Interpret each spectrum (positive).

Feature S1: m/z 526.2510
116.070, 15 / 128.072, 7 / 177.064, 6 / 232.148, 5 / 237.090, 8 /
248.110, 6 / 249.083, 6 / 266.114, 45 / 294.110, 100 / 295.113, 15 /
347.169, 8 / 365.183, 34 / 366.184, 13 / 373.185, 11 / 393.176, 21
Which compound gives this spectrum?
Best ion formula, uncertain: C22H40NO13+. Another ion of the same compound would help confirm this. RT 2.9 min.

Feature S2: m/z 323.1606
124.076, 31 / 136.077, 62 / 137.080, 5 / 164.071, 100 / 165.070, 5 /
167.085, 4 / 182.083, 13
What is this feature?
Best ion formula, uncertain: C16H23N2O5+. RT 3.3 min.
Peak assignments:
165.070: C13H9+
164.071: C9H10NO2+
136.077: C8H10NO+
124.076: C7H10NO+

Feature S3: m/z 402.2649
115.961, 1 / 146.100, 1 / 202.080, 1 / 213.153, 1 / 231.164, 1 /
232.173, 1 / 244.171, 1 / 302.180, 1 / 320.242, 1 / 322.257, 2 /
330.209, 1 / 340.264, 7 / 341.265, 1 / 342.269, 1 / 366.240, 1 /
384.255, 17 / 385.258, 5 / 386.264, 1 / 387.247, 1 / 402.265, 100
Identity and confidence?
Best ion formula, uncertain: C24H36NO4+. This scan alone may not settle the call. RT 3.6 min.
Candidates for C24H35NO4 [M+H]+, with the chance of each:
0.09 Aspochalasin M, CC1=CC2C=C(C)C(C)C3C(CC(C)C)NC(=O)C23C(=O)CCC(O)C(=O)CC1
0.06 Aspergillin PZ, CC1=CC2C3C(CC(=O)C24C(=O)NC(CC(C)C)C4C1C)C1OC3(C)CCC1O
0.04 Aspochalasin D, CC1=CC2C=C(C)C(C)C3C(CC(C)C)N=C(O)C23C(=O)C=CC(O)C(O)CC1
0.81 something else
Peak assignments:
402.265: C24H36NO4+ (precursor)
384.255: C24H34NO3+ (loss of H2O)
340.264: C23H34NO+ (loss of CH2O3)
244.171: C16H22NO+

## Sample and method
Organism or sample type: Acinonyx jubatus
MS platform: maXis
Health: healthy
Time: day 8 of diet change
Material: feces
Data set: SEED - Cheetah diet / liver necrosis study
